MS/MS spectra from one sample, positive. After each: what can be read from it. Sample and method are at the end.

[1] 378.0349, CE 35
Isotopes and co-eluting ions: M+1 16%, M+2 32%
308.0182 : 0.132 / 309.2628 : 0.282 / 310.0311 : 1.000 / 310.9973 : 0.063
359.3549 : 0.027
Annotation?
Reads as inorganic or metal-containing ion. A better scan would help confirm this. Confidence 0.78. Observed at 2256 s.

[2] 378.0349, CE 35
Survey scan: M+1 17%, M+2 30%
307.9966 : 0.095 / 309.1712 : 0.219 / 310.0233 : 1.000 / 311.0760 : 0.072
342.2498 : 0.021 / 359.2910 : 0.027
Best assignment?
Reads as inorganic or metal-containing ion. A better scan would help confirm this. Confidence 0.78. Observed at 2279 s.

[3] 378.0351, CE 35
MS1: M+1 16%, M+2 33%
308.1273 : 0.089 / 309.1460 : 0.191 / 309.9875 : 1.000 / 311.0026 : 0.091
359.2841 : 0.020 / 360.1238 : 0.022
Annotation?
Reads as inorganic or metal-containing ion. A better scan would help confirm this. Confidence 0.78. Observed at 2308 s.

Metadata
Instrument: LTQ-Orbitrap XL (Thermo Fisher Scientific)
Sample: a blank or control run
Dataset: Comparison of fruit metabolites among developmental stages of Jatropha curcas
